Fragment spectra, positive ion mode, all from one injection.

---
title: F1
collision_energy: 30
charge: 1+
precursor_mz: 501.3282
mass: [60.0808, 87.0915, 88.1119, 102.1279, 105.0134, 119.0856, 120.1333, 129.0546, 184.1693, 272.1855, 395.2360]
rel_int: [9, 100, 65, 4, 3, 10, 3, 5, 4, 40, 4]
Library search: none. Ranked ion formulas (unconfirmed): C24H45N4O7+ 0.38. Small ions: 119.0856 C9H11+, 88.1119 C5H14N+, 87.0915 C4H11N2+, 60.0808 C3H10N+. The spectrum may be mixed. tR 0.7 min.

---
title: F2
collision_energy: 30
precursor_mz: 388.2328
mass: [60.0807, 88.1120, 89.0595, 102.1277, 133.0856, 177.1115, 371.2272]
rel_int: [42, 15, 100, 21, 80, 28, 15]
Tentative composition C19H34NO7+. This ion alone may not settle the call. The spectrum may be mixed. tR 0.7 min.

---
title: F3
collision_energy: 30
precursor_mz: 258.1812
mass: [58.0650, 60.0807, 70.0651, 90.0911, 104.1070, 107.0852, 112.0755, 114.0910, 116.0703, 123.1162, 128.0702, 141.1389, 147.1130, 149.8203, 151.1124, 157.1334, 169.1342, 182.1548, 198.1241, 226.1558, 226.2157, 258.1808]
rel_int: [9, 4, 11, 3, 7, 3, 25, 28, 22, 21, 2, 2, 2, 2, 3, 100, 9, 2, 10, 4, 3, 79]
Tentative composition C12H24N3O3+. tR 0.7 min.

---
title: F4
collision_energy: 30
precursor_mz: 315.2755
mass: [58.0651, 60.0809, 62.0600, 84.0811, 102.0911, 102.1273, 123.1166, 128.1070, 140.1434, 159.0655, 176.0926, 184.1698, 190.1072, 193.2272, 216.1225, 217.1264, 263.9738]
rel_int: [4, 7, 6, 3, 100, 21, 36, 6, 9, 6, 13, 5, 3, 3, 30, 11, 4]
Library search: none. No formula scored well. Small ions: 140.1434 C9H18N+, 123.1166 C9H15+, 102.1273 C6H16N+, 102.0911 C5H12NO+, 60.0809 C3H10N+. tR 0.7 min.

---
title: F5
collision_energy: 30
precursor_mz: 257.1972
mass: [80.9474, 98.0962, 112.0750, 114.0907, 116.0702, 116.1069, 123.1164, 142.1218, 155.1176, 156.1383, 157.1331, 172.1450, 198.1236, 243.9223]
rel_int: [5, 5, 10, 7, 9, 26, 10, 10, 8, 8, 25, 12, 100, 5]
Likely formula C12H24N4O2 ([M+H]+, ion C12H25N4O2+). The spectrum may be mixed. tR 0.7 min.

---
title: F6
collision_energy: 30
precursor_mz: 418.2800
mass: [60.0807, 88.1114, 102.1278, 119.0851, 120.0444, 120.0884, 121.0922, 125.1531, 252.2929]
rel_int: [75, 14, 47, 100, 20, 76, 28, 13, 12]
Tentative composition C21H40NO7+. A better scan would help confirm this. The spectrum may be mixed. tR 0.7 min.

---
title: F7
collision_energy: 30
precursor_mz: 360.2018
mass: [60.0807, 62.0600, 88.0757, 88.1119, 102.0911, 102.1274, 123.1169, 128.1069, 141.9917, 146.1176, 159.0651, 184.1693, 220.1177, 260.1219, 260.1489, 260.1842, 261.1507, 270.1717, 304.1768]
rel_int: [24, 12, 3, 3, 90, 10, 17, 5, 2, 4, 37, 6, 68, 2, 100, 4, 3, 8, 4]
Tentative composition C17H30NO7+. This ion alone may not settle the call. The spectrum may be mixed. tR 0.7 min.

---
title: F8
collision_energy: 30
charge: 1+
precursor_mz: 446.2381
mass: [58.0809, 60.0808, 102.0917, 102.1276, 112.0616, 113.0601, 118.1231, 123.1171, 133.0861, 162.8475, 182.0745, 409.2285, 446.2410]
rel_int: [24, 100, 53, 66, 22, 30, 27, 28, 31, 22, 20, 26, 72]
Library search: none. No formula scored well. Small ions: 133.0861 C6H13O3+, 123.1171 C9H15+, 102.1276 C6H16N+, 60.0808 C3H10N+. Commonly read as 133.0861 (polyethylene glycol unit), though other structures fit. The spectrum may be mixed. tR 0.7 min.

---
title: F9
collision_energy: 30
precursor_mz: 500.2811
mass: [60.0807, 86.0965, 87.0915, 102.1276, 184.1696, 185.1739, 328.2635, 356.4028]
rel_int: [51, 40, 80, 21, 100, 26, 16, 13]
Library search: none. No formula scored well. Small ions: 102.1276 C6H16N+, 87.0915 C4H11N2+, 86.0965 C5H12N+, 60.0807 C3H10N+. Commonly read as 86.0965 (leucine or isoleucine immonium), though other structures fit. tR 0.7 min.

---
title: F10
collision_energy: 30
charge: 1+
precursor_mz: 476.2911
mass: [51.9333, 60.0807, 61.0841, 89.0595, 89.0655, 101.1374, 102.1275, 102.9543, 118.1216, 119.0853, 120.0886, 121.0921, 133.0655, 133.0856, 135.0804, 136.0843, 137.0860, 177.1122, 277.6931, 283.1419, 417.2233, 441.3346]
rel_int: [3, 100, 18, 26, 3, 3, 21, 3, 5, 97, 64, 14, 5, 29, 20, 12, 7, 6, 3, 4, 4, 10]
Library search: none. No formula scored well. Small ions: 133.0856 C6H13O3+, 119.0853 C9H11+, 102.1275 C6H16N+, 89.0595 C4H9O2+, 60.0807 C3H10N+. Commonly read as 133.0856 (polyethylene glycol unit), 89.0595 (polyethylene glycol unit), though other structures fit. tR 0.7 min.

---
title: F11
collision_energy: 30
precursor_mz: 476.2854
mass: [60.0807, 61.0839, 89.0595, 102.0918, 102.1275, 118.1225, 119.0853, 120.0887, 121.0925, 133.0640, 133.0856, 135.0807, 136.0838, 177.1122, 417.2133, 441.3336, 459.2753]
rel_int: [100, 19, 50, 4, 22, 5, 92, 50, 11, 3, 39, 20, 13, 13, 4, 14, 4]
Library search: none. No formula scored well. Small ions: 133.0856 C6H13O3+, 119.0853 C9H11+, 102.1275 C6H16N+, 89.0595 C4H9O2+, 60.0807 C3H10N+. Commonly read as 133.0856 (polyethylene glycol unit), 89.0595 (polyethylene glycol unit), though other structures fit. tR 0.7 min.

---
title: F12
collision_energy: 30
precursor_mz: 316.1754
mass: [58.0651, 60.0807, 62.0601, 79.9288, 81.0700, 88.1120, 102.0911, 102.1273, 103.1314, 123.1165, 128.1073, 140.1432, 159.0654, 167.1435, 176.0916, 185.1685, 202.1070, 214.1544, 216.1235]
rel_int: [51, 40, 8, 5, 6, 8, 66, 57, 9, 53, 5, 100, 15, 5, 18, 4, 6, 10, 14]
Tentative composition C15H26NO6+. The spectrum may be mixed. tR 0.7 min.

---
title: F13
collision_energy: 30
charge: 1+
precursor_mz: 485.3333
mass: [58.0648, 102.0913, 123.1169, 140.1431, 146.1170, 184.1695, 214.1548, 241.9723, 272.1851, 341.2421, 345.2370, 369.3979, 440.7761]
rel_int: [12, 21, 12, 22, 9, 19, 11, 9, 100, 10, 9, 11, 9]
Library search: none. Ranked ion formulas (unconfirmed): C24H45N4O6+ 0.59. If right, neutral C24H44N4O6, [M+H]+. Small ions: 146.1170 C7H16NO2+, 140.1431 C9H18N+, 123.1169 C9H15+, 102.0913 C5H12NO+, 58.0648 C3H8N+. tR 0.7 min.

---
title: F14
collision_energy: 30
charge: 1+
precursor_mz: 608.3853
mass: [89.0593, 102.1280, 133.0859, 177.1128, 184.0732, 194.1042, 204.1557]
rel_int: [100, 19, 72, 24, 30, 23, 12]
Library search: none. No formula scored well. Small ions: 133.0859 C6H13O3+, 89.0593 C4H9O2+. Commonly read as 133.0859 (polyethylene glycol unit), 89.0593 (polyethylene glycol unit), though other structures fit. tR 0.7 min.

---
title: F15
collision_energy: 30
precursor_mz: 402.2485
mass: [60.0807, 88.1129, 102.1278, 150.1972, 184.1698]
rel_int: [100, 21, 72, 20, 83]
Tentative composition C20H36NO7+. This ion alone may not settle the call. The spectrum may be mixed. tR 0.7 min.

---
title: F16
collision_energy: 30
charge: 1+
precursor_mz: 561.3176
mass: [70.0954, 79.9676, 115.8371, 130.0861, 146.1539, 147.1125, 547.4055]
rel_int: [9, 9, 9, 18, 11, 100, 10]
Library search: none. No formula scored well. Small ions: 147.1125 C6H15N2O2+, 146.1539 C8H20NO+, 130.0861 C6H12NO2+. tR 0.7 min.

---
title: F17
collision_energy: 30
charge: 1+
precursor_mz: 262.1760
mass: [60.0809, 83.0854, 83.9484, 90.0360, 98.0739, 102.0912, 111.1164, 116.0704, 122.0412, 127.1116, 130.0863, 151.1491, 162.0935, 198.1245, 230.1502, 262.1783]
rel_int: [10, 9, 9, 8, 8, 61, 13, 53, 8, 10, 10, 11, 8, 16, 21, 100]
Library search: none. Ranked ion formulas (unconfirmed): C11H24N3O4+ 0.73. Losses from the precursor: CH4O to 230.1502. Small ions: 127.1116 C8H15O+, 116.0704 C5H10NO2+, 111.1164 C8H15+, 102.0912 C5H12NO+, 60.0809 C3H10N+. The spectrum may be mixed. tR 0.7 min.

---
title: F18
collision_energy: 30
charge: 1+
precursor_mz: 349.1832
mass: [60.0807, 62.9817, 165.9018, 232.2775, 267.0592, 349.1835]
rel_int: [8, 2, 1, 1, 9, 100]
Composition C14H30NaO8+; not identified further. This ion alone may not settle the call. tR 0.7 min.

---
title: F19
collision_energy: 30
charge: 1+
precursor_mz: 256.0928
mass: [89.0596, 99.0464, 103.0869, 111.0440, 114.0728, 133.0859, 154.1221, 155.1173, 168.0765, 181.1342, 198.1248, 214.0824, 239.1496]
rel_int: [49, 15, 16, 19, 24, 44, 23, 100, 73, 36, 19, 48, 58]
Composition C10H14N3O5+; not identified further. A better scan would help confirm this. The spectrum may be mixed. tR 0.7 min.

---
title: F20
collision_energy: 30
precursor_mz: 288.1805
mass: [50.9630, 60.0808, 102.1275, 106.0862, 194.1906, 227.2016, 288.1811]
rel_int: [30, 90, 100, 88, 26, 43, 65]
Tentative composition C14H26NO5+. A better scan would help confirm this. The spectrum may be mixed. tR 0.7 min.

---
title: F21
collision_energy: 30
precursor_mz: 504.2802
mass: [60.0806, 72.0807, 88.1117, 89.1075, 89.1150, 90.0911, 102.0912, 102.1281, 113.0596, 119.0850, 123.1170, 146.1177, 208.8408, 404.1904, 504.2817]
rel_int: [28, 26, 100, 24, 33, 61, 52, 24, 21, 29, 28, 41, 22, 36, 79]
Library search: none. Ranked ion formulas (unconfirmed): C24H42NO10+ 0.76. Small ions: 146.1177 C7H16NO2+, 119.0850 C9H11+, 102.0912 C5H12NO+, 90.0911 C4H12NO+, 88.1117 C5H14N+. The spectrum may be mixed. tR 0.7 min.

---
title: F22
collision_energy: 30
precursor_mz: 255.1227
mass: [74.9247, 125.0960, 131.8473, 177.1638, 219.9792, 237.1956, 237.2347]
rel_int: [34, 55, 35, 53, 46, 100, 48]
Tentative composition C13H19O5+. This ion alone may not settle the call. tR 0.7 min.

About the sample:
MS platform: Thermo Orbitrap ID-X Tribrid
Run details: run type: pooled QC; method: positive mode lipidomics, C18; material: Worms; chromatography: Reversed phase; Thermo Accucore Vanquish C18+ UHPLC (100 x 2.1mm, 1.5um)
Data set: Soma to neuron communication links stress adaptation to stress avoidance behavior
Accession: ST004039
